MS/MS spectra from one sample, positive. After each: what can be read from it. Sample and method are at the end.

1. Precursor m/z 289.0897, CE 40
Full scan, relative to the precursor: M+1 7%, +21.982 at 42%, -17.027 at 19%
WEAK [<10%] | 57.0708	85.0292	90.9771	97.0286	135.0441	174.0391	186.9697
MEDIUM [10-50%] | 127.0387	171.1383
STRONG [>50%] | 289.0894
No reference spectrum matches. No formula scored well. By mass alone: 97.0286 C5H5O2+, 85.0292 C4H5O2+, 57.0708 C4H9+. RT 4.8 min.

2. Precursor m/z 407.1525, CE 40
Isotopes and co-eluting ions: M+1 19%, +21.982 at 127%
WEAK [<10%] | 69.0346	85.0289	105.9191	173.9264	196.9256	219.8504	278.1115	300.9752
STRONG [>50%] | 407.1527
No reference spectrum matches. No formula scored well. Neutral losses: C5H7NO3 to 278.1115. By mass alone: 85.0289 C4H5O2+. RT 4.9 min.

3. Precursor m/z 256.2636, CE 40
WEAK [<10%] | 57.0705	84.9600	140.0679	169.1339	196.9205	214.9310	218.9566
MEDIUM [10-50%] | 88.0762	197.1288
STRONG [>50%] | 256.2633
Best ion formula, uncertain: C16H34NO+. The spectrum may be mixed. RT 4.9 min.

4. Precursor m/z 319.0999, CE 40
WEAK [<10%] | 159.0921	174.0388	185.0430 [C6H10NaO5+ (loss of C5H10O4)]	188.0549	203.0524 [C6H12NaO6+ (loss of C5H8O3)]	218.8695	273.0949 [C10H18NaO7+ (loss of CH2O2)]	302.1133
MEDIUM [10-50%] | 157.0474 [C5H10NaO4+ (loss of C6H10O5)]
STRONG [>50%] | 319.1000 [precursor]
Best ion formula, uncertain: C11H20NaO9+. A better scan would help confirm this. RT 4.8 min.

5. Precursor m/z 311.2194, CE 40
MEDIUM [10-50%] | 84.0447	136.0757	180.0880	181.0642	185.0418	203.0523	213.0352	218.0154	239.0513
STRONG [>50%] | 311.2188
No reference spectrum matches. No formula scored well. By mass alone: 84.0447 C4H6NO+. Commonly read as 84.0447 (glutamate or glutamine fragment), though other structures fit. The spectrum may be mixed. RT 4.9 min.

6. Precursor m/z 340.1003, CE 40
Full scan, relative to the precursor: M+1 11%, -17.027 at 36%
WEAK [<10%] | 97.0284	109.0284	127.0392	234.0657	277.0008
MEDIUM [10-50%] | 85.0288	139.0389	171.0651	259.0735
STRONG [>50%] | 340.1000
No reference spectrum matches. No formula scored well. By mass alone: 127.0392 C6H7O3+, 85.0288 C4H5O2+. RT 4.8 min.

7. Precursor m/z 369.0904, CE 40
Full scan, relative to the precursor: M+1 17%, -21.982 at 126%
WEAK [<10%] | 166.9821 [C3H3O8+]	191.0433 [C7H8N2NaO3+ (loss of C6H10O6)]	219.0384 [C8H8N2NaO4+ (loss of C5H10O5)]	242.9987 [C6H6NNaO8+•]	293.0137	351.0185
MEDIUM [10-50%] | 214.9511	266.9972
STRONG [>50%] | 237.0486 [C8H10N2NaO5+ (loss of C5H8O4)]	369.0903 [precursor]
Likely formula C13H18N2O9 ([M+Na]+, ion C13H18N2NaO9+). RT 4.8 min.

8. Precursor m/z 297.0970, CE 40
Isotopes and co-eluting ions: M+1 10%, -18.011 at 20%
MEDIUM [10-50%] | 147.0439 [C9H7O2+ (loss of C5H10O5)]	166.0724	177.0547 [C10H9O3+ (loss of C4H8O4)]	216.0130	237.0762 [C12H13O5+ (loss of C2H4O2)]	279.0863 [C14H15O6+ (loss of H2O)]	297.0969 [precursor]
STRONG [>50%] | 152.0568	183.0653 [C9H11O4+ (loss of C5H6O3)]	207.0652 [C11H11O4+ (loss of C3H6O3)]
Best ion formula, uncertain: C14H17O7+. RT 4.9 min.

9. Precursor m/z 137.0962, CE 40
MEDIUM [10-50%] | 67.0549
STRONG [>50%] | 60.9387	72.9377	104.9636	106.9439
Best ion formula, uncertain: C9H13O+. Much of the strong signal is not assigned to this ion. The spectrum may be mixed. RT 4.9 min.

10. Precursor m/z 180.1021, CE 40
WEAK [<10%] | 92.0499 [C6H6N+ (loss of C4H8O2)]	103.9398	134.0267	134.0964 [C9H12N+ (loss of CH2O2)]	147.9655	149.0233
MEDIUM [10-50%] | 84.9601	162.1276
STRONG [>50%] | 152.1068 [C9H14NO+ (loss of CO)]	180.1019 [precursor]
Tentatively fusaric acid, CCCCc1ccc(C(=O)O)nc1 (C10H13NO2, [M+H]+). The spectrum may be mixed. RT 4.8 min.
Possible structures for C10H13NO2 [M+H]+ (probability): 0.64 fusaric acid, CCCCc1ccc(C(=O)O)nc1; 0.36 not listed

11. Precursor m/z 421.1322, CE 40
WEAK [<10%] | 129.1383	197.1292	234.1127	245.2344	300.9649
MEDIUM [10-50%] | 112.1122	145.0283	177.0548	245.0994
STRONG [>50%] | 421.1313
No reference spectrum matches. No formula scored well. Neutral losses: C6H8O6 to 245.0994. By mass alone: 129.1383 C7H17N2+, 112.1122 C7H14N+. The spectrum may be mixed. RT 4.8 min.

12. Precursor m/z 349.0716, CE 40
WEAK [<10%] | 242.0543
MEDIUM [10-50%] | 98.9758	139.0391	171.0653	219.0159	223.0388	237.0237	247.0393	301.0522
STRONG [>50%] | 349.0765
Probably not a sample metabolite as such: calcium adduct ion, CaC17H18O4Na+. The spectrum may be mixed. RT 4.8 min.

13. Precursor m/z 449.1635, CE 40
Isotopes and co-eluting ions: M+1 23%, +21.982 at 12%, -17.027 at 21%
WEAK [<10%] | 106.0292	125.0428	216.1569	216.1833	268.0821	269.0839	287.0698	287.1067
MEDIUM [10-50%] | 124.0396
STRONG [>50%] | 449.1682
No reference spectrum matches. No formula scored well. By mass alone: 124.0396 C6H6NO2+. RT 4.9 min.

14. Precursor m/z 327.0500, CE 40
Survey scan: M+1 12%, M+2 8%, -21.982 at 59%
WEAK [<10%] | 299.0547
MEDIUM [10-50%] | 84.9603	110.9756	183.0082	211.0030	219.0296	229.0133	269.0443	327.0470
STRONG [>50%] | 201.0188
Reads as metal adduct ion. RT 4.9 min.

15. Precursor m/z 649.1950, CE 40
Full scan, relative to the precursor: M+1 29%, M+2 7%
WEAK [<10%] | 201.0370 [C6H10NaO6+]	217.7659	347.0950 [C12H20NaO10+]	363.0910 [C12H20NaO11+]	365.1053 [C12H22NaO11+]	421.1319 [C15H26NaO12+]	487.1406	493.1536 [C18H30NaO14+ (loss of C7H8O4)]	509.1469 [C18H30NaO15+ (loss of C7H8O3)]
STRONG [>50%] | 649.1948 [precursor]
[M+Na]+ of C25H38O18; a weak lead is COc1cc(OC2OC(COC3OC(COC4OC(CO)C(O)C(O)C4O)C(O)C(O)C3O)C(O)C(O)C2O)ccc1O or something close to it. RT 4.9 min.

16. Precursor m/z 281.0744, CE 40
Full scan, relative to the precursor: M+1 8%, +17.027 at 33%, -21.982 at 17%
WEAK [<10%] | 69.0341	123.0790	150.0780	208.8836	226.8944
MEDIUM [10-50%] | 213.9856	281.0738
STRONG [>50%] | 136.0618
Reads as inorganic or metal-containing ion. A better scan would help confirm this. RT 4.8 min.

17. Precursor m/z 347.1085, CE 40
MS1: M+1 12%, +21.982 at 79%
MEDIUM [10-50%] | 98.9758	139.0391 [C7H7O3+]	169.0612 [C7H9N2O3+ (loss of C6H10O6)]	171.0651 [C8H11O4+ (loss of C5H8N2O5)]	219.0179	263.0602
STRONG [>50%] | 113.0348 [C4H5N2O2+]	215.0666 [C8H11N2O5+ (loss of C5H8O4)]	242.0550 [C9H10N2O6+•]	267.0626 [C11H11N2O6+ (loss of C2H8O3)]
Likely formula C13H18N2O9 ([M+H]+, ion C13H19N2O9+). RT 4.8 min.

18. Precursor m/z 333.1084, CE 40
MEDIUM [10-50%] | 97.0289 [C5H5O2+]	158.9965 [C2H7O6S+ (loss of C9H15N2Na)]	182.0336	254.0545
STRONG [>50%] | 98.9757 [H3O4S+]	219.0176	236.0440	242.0547	252.0572	263.0598 [C10H15O6S+ (loss of CH7N2Na)]
Likely formula C11H22N2O6S ([M+Na]+, ion C11H22N2NaO6S+). Another ion of the same compound would help confirm this. The spectrum may be mixed. RT 4.8 min.

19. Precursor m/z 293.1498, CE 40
WEAK [<10%] | 84.9602	117.0549 [C5H9O3+ (loss of C10H12N2O)]	136.0757 [C8H10NO+ (loss of C7H11NO3)]	248.9004	275.1408 [C15H19N2O3+ (loss of H2O)]	276.1469 [C15H20N2O3+•]	279.9197
MEDIUM [10-50%] | 127.1231 [C7H15N2+ (loss of C8H6O4)]
STRONG [>50%] | 84.0813 [C5H10N+]	293.1503 [precursor]
Best ion formula, uncertain: C15H21N2O4+. The call may need more than this one scan. The spectrum may be mixed. RT 4.9 min.

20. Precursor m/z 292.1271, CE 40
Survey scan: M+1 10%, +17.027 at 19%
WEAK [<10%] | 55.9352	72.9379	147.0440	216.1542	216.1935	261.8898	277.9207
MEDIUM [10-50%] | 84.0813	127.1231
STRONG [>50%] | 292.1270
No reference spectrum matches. No formula scored well. By mass alone: 127.1231 C7H15N2+, 84.0813 C5H10N+. Commonly read as 84.0813 (lysine or pipecolate immonium), though other structures fit. RT 4.9 min.

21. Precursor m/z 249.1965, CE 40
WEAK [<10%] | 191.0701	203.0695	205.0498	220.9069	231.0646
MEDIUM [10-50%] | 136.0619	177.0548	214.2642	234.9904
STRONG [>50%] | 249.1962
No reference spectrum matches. No formula scored well. The spectrum may be mixed. RT 4.9 min.

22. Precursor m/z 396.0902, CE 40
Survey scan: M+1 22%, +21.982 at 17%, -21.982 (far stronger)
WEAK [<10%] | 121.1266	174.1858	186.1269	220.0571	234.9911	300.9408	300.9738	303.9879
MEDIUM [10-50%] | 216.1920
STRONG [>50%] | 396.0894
Ion formula C15H19NNaO10+; adduct and structure open. Another ion of the same compound would help confirm this. RT 4.9 min.

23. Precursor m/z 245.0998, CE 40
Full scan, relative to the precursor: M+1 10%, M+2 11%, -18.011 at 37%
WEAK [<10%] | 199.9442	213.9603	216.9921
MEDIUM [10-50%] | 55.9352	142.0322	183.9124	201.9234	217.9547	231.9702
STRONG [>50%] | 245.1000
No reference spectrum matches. No formula scored well. RT 4.9 min.

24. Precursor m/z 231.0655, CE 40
MEDIUM [10-50%] | 115.0545 [C9H7+ (loss of C4H4O4)]	157.0761	171.0438 [C11H7O2+ (loss of C2H4O2)]	175.0760 [C11H11O2+ (loss of C2O2)]	185.0720	189.0545 [C11H9O3+ (loss of C2H2O)]	203.0702 [C12H11O3+ (loss of CO)]	215.8327
STRONG [>50%] | 161.0598 [C10H9O2+ (loss of C3H2O2)]	231.0664 [precursor]
Best ion formula, uncertain: C13H11O4+. The spectrum may be mixed. RT 4.9 min.

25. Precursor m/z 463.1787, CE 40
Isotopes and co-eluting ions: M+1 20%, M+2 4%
WEAK [<10%] | 301.1271 [C12H22NaO7+ (loss of C6H10O5)]	365.1055 [C12H22NaO11+ (loss of C6H10O)]
STRONG [>50%] | 463.1785 [precursor]
Ion formula C18H32NaO12+; adduct and structure open. A better scan would help confirm this. RT 4.9 min.
Possible structures for C18H32O12 [M+Na]+ (probability): 0.20 CCCCCC(=O)OCC1OC(OC2OC(CO)C(O)C(O)C2O)C(O)C(O)C1O; 0.80 not listed

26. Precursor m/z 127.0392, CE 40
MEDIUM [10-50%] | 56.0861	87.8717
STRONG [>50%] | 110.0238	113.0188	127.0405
Best ion formula, uncertain: C6H7O3+. The spectrum may be mixed. RT 4.9 min.

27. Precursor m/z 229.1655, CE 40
WEAK [<10%] | 72.0814	114.0549
MEDIUM [10-50%] | 58.0658	60.0814	99.0443	114.1020	124.0760	170.1178
STRONG [>50%] | 70.0657	142.0862
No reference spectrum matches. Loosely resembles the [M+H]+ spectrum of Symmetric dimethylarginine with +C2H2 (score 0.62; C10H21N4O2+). Tentative formulas, best first: C10H21N4O2+ (82% of fragment height). The first would be C10H20N4O2 as [M+H]+. If C10H21N4O2+: main product ions: 170.1178 C9H16NO2+, 142.0862 C7H12NO2+, 124.0760 C7H10NO+, 114.1020 C5H12N3+, 114.0549 C5H8NO2+, 99.0443 C5H7O2+, 72.0814 C4H10N+, 70.0657 C4H8N+, 60.0814 C3H10N+, 58.0658 C3H8N+. The spectrum may be mixed. RT 4.8 min.

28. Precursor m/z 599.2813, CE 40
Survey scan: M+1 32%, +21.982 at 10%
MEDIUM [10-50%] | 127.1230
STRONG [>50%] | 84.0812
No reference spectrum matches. Tentative formulas, best first: C28H43N2O12+ (89% of fragment height). The first would be C28H42N2O12 as [M+H]+. If C28H43N2O12+: fragment formulas: 127.1230 C7H15N2+, 84.0812 C5H10N+. RT 4.9 min.

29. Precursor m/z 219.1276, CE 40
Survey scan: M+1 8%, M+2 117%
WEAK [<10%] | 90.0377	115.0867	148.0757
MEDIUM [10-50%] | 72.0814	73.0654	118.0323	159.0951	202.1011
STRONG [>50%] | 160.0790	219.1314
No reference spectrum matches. Tentative formulas, best first: C8H19N4OS+ (85% of fragment height). The first would be C8H18N4OS as [M+H]+. If C8H19N4OS+: assigned ions: 202.1011 C8H16N3OS+, 160.0790 C7H14NOS+, 159.0951 C7H15N2S+, 118.0323 C4H8NOS+, 115.0867 C5H11N2O+, 90.0377 C3H8NS+, 73.0654 C4H9O+, 72.0814 C4H10N+. Neutral losses: NH3 to 202.1011. RT 4.8 min.

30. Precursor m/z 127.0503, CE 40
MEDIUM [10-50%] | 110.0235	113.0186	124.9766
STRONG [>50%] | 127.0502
Likely formula C5H6N2O2 ([M+H]+, ion C5H7N2O2+). The spectrum may be mixed. RT 4.9 min.

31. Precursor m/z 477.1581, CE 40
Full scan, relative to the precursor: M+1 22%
WEAK [<10%] | 53.0186	152.0709	214.9541	214.9803 [C5H4NaO8+]	251.0699 [C16H11O3+]	300.9506	315.1049 [C12H20NaO8+ (loss of C6H10O5)]	347.0972	365.1057 [C12H22NaO11+ (loss of C6H8O2)]
STRONG [>50%] | 477.1576 [precursor]
Best ion formula, uncertain: C18H30NaO13+. RT 4.8 min.

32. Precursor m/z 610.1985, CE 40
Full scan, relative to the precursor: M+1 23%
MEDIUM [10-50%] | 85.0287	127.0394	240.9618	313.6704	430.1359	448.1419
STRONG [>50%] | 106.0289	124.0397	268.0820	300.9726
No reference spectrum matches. No formula scored well. Neutral losses: C6H12O6 to 430.1359. By mass alone: 127.0394 C6H7O3+, 124.0397 C6H6NO2+, 85.0287 C4H5O2+. RT 4.9 min.

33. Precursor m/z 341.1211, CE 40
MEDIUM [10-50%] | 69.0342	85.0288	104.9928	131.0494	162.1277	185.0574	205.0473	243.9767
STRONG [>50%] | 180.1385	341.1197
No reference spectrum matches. No formula scored well. By mass alone: 162.1277 C11H16N+, 85.0288 C4H5O2+, 69.0342 C4H5O+. The spectrum may be mixed. RT 4.9 min.

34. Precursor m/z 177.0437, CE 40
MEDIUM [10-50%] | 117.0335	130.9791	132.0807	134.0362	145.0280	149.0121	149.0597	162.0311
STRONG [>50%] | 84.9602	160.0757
Probably not a sample metabolite as such: calcium adduct ion, CaC6H12NONa+. The spectrum may be mixed. RT 4.9 min.

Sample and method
Species: Triticum aestivum
Instrument: Thermo Q Exactive HF-X Orbitrap
This injection: extract: 80% methanol; strain: Zhengmai 7698; method: positive polarity, C18; material: grain; sample source: wheat grains; chromatography: Reversed phase; Thermo Hypersil GOLD C18 (100 x 2.1mm, 1.9um)
Title: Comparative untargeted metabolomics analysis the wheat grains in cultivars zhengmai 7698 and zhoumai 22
